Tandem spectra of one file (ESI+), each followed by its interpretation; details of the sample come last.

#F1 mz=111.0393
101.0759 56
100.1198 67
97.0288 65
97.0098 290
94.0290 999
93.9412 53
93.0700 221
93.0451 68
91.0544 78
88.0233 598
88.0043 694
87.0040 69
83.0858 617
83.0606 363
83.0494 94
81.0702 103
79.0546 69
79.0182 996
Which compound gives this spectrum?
Not annotated. Eluted at 3.2 min.

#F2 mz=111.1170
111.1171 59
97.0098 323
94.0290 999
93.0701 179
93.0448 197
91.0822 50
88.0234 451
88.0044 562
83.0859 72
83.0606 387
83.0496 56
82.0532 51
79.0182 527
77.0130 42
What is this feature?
Best ion formula, uncertain: C8H15+. The call may need more than this one scan. Much of the strong signal is not assigned to this ion. Eluted at 3.2 min.

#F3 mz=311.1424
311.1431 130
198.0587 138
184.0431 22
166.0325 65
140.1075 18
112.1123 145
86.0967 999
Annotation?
Ranked ion formulas (unconfirmed): C15H23N2O3S+, score 0.89. Top candidate: [M+H]+ of C15H22N2O3S. Under C15H23N2O3S+: main product ions: 198.0587 C9H12NO2S+, 166.0325 C8H8NOS+, 112.1123 C7H14N+, 86.0967 C5H12N+. Eluted at 3.2 min.

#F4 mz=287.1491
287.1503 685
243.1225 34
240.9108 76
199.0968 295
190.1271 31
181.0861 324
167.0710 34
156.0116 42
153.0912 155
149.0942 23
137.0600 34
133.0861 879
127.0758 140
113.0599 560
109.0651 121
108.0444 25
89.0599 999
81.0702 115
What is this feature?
Ranked ion formulas (unconfirmed): C14H23O6+, score 0.76. Top candidate: [M+H]+ of C14H22O6. Under C14H23O6+: fragments: 199.0968 C10H15O4+, 181.0861 C10H13O3+, 153.0912 C9H13O2+, 133.0861 C6H13O3+, 127.0758 C7H11O2+, 113.0599 C6H9O2+, 109.0651 C7H9O+, 89.0599 C4H9O2+, 81.0702 C6H9+. Eluted at 3.2 min.

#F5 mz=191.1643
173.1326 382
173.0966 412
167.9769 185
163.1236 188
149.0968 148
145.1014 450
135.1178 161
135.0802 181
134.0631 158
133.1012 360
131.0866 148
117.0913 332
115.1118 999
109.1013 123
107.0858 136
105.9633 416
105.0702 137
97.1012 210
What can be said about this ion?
Low-mass fragments fit 117.0913 C6H13O2+. Eluted at 3.3 min.

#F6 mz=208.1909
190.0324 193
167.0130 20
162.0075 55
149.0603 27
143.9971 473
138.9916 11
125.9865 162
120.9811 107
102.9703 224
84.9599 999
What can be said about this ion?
Best ion formula, uncertain: C10H26NO3+. The call may need more than this one scan. Much of the strong signal is not assigned to this ion. Eluted at 3.3 min.

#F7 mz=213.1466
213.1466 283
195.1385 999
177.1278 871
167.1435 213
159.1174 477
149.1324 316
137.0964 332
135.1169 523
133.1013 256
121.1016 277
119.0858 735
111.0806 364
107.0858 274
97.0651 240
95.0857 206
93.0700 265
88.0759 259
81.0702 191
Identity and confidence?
Low-mass fragments fit 149.1324 C11H17+, 137.0964 C9H13O+, 135.1169 C10H15+. Eluted at 3.3 min.

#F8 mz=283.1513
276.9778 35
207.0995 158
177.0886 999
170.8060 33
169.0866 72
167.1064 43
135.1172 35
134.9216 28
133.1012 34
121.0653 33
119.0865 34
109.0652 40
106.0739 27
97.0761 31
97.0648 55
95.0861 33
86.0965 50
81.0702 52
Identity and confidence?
Low-mass fragments fit 86.0965 C5H12N+, 81.0702 C6H9+. Eluted at 3.3 min.

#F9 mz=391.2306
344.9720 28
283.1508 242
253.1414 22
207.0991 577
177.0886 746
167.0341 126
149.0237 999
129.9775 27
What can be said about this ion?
[M+H]+ of C15H30N6O6, probably Hexa(methoxymethyl)melamine, COCN(COC)c1nc(N(COC)COC)nc(N(COC)COC)n1. Likely class: Organonitrogen compounds. (p = 0.79). Eluted at 3.3 min.
Possible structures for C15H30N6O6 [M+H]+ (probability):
- Hexa(methoxymethyl)melamine, COCN(COC)c1nc(N(COC)COC)nc(N(COC)COC)n1, p=79%
- other, p=21%
Peak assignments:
- 207.0991 C8H11N6O+
- 177.0886 C7H9N6+
- 167.0341 C8H7O4+
- 149.0237 C8H5O3+

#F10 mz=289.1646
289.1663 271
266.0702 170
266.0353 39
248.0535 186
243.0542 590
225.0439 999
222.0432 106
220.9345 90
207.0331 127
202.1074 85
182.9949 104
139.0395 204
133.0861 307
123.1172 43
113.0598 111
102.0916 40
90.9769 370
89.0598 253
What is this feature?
Composition C14H25O6+; not identified further. A better scan would help confirm this. Much of the strong signal is not assigned to this ion. Eluted at 3.3 min.

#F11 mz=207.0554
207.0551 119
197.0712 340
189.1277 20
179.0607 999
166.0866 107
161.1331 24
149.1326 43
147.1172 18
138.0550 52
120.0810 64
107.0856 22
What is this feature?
[M+H-H2O]+ of C13H8N2O2, probably phenazine-1-carboxylic acid, O=C(O)c1cccc2nc3ccccc3nc12. (p = 0.86). Eluted at 3.3 min.
Possible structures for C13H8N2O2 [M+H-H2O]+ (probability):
- phenazine-1-carboxylic acid, O=C(O)c1cccc2nc3ccccc3nc12, p=86%
- other, p=14%
Peak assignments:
- 207.0551 precursor
- 179.0607 C12H7N2+ loss of CO

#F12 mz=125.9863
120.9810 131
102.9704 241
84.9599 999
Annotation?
Reads as calcium adduct ion (CaC3H4NO2+). (p = 0.65). Eluted at 3.4 min.

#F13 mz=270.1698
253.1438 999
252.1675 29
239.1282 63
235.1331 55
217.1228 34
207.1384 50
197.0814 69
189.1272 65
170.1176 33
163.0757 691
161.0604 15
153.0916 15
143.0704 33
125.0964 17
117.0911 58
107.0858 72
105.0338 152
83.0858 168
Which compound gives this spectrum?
C14H24NO4+; most likely C14H20O4 as [M+NH4]+. No structure assigned. (p = 0.75). Eluted at 3.5 min.
Peak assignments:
- 253.1438 C14H21O4+ loss of NH3
- 239.1282 C13H19O4+ loss of CH5N
- 235.1331 C14H19O3+ loss of H2O + NH3
- 207.1384 C13H19O2+ loss of CH5NO2
- 197.0814 C10H13O4+ loss of C4H11N
- 189.1272 C13H17O+ loss of CH7NO3
- 117.0911 C6H13O2+
- 107.0858 C8H11+
- 105.0338 C7H5O+
- 83.0858 C6H11+

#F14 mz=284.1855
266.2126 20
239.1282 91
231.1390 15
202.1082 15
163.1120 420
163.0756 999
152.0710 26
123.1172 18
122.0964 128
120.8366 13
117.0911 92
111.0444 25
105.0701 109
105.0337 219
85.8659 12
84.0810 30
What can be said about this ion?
Best ion formula, uncertain: C15H26NO4+. Eluted at 3.5 min.

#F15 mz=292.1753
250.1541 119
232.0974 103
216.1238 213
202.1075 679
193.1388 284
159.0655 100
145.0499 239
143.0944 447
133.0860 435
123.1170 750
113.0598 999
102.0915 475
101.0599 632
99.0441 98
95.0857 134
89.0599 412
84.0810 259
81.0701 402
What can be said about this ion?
Best ion formula, uncertain: C13H26NO6+. A better scan would help confirm this. (p = 0.74). Eluted at 3.6 min.
Peak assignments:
- 216.1238 C10H18NO4+ loss of C3H8O2
- 202.1075 C9H16NO4+ loss of C4H10O2
- 159.0655 C7H11O4+
- 145.0499 C6H9O4+
- 133.0860 C6H13O3+
- 123.1170 C9H15+
- 113.0598 C6H9O2+
- 102.0915 C5H12NO+
- 101.0599 C5H9O2+
- 99.0441 C5H7O2+
- 95.0857 C7H11+
- 89.0599 C4H9O2+
- 84.0810 C5H10N+
- 81.0701 C6H9+

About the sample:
Source: Homo sapiens
Acquired on: Q Exactive
Method: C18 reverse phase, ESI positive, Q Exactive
Clinical group: no disease reported
Material: tooth powder
Extract: methanol-water (1:1)
Dataset: phase2 1000 teeth
